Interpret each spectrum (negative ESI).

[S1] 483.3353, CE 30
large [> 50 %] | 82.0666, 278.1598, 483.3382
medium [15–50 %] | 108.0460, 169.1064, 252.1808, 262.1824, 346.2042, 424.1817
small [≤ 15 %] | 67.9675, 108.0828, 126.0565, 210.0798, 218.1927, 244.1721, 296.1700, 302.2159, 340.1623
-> Formula: undetermined. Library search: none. Retention time: 728 s.

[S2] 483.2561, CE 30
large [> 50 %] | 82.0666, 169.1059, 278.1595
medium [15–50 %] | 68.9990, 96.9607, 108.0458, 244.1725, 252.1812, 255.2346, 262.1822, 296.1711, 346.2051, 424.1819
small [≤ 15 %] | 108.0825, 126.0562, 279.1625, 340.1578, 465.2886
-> Precursor loses C3H9N to 424.1819. Formula: undetermined. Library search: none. Retention time: 723 s.

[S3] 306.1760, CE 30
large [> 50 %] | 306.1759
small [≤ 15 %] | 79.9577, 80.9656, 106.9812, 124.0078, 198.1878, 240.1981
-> Likely Tau-C12:0, CCCCCCCCCCCC(=O)NCCS(=O)(=O)O or a close isomer (C14H29NO4S, [M-H]-). Estimated probability 0.78. Retention time: 731 s.
Peaks: 306.1759 = precursor; 124.0078 = C2H6NO3S-; 106.9812 = C2H3O3S-; 80.9656 = HO3S-
Candidates for C14H29NO4S [M-H]-, with the chance of each: Tau-C12:0, CCCCCCCCCCCC(=O)NCCS(=O)(=O)O (0.47); other (0.53)

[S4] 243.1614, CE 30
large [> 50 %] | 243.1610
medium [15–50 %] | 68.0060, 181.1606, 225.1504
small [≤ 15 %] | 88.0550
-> A weak lead: FA 13:1;O2, C13H24O4, [M-H]-. This scan alone may not settle the call. Estimated probability 0.70. Retention time: 725 s.
Peaks: 243.1610 = precursor; 225.1504 = C13H21O3- (loss of H2O); 181.1606 = C12H21O- (loss of CH2O3)

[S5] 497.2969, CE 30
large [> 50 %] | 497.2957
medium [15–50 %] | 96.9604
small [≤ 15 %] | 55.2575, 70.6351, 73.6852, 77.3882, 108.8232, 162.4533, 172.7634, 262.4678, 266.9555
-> Tentative composition C27H45O6S-. This scan alone may not settle the call. Estimated probability 0.72. Retention time: 730 s.
Peaks: 497.2957 = precursor; 96.9604 = HO4S-
Candidates for C27H46O6S [M-H]-, with the chance of each: C=C(C)CCCC(COS(=O)(=O)O)C1CCC2C3CCC4C(O)C(O)CCC4(C)C3CCC12C (0.06); CC(C)CCCC(CO)C1CCC2C3CC=C4C(O)C(OS(=O)(=O)O)CCC4(C)C3CCC12C (0.06); CC(C)CCCC(COS(=O)(=O)O)C1CCC2C3CC=C4C(O)C(O)CCC4(C)C3CCC12C (0.05); CC(C)C(CCC(C)C1CCC2C3C(O)CC4CC(=O)CCC4(C)C3CCC12C)OS(=O)(=O)O (in silico) (0.03); other (0.80)

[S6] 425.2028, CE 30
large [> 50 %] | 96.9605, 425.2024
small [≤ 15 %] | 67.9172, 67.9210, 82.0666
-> Likely formula C22H34O6S ([M-H]-, ion C22H33O6S-). This scan alone may not settle the call. Estimated probability 0.87. Retention time: 722 s.
Peaks: 425.2024 = precursor; 96.9605 = HO4S-

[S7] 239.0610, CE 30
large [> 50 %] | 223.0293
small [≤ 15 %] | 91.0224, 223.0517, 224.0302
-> Ranked ion formulas (unconfirmed): C9H11N4O2S-, score 0.86. Top candidate: [M-H]- of C9H12N4O2S. Under C9H11N4O2S-: assigned ions: 223.0293 C8H7N4O2S-, 91.0224 C3H7OS-. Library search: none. Retention time: 723 s.

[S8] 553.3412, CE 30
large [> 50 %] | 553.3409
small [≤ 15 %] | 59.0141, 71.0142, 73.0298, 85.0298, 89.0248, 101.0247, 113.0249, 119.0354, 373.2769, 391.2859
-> [M-H]- of C30H50O9; a weak lead is CC(CCC(=O)O)C1CCC2C3CCC4CC(OC5OC(CO)C(O)C(O)C5O)CCC4(C)C3CC(O)C12C or something close to it. Class: Steroids and steroid derivatives. Estimated probability 0.51. Retention time: 724 s.
Peaks: 553.3409 = precursor; 391.2859 = C24H39O4-; 119.0354 = C4H7O4-; 113.0249 = C5H5O3-; 101.0247 = C4H5O3-; 89.0248 = C3H5O3-; 85.0298 = C4H5O2-; 73.0298 = C3H5O2-; 71.0142 = C3H3O2-; 59.0141 = C2H3O2-
Candidates for C30H50O9 [M-H]-, with the chance of each: CC(CCC(=O)O)C1CCC2C3CCC4CC(OC5OC(CO)C(O)C(O)C5O)CCC4(C)C3CC(O)C12C (0.09); CC(CCC(=O)O)C1CCC2C3CC(OC4OC(CO)C(O)C(O)C4O)C4CC(O)CCC4(C)C3CCC12C (0.09); chenodeoxycholic acid-3-O-glucoside, CC(CCC(=O)O)C1CCC2C3C(O)CC4CC(OC5OC(CO)C(O)C(O)C5O)CCC4(C)C3CCC12C (0.09); other (0.73)

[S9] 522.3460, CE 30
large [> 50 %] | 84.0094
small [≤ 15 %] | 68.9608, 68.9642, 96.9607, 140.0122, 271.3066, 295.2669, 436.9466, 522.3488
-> Ranked ion formulas (unconfirmed): C29H48NO7-, score 0.11. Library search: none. Retention time: 725 s.

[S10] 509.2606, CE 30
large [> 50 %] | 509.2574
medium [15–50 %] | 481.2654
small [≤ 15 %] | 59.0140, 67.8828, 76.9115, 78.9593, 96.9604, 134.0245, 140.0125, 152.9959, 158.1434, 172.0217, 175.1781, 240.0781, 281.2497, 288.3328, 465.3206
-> Precursor loses CO to 481.2654. Formula: undetermined. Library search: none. Retention time: 727 s.

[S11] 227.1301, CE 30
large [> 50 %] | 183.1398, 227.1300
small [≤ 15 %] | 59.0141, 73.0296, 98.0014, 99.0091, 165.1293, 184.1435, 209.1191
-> Likely formula C12H20O4 ([M-H]-, ion C12H19O4-). Class: Fatty Acyls. Estimated probability 0.98. Retention time: 726 s.
Peaks: 227.1300 = precursor; 209.1191 = C12H17O3- (loss of H2O); 183.1398 = C11H19O2- (loss of CO2); 98.0014 = C4H2O3-•

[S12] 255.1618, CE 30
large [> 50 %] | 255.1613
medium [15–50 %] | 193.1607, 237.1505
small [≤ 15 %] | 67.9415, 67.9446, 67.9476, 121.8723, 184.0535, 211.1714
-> Likely formula C14H24O4 ([M-H]-, ion C14H23O4-). This scan alone may not settle the call. Estimated probability 0.74. Retention time: 730 s.
Peaks: 255.1613 = precursor; 237.1505 = C14H21O3- (loss of H2O); 193.1607 = C13H21O- (loss of CH2O3)

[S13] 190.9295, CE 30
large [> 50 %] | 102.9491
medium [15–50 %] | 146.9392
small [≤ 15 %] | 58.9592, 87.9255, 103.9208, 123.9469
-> Likely inorganic or metal-containing ion. Estimated probability 0.80. Retention time: 725 s.

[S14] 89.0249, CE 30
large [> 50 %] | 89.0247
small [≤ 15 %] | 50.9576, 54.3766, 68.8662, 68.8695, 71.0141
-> Tentative composition C3H5O3-. Retention time: 730 s.

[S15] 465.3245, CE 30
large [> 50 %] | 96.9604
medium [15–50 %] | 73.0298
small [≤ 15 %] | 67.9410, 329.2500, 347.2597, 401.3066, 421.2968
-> Tentative composition C27H45O6-. The spectrum may be mixed. Retention time: 725 s.

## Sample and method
Acquired on: Thermo Scientific Q Exactive Plus
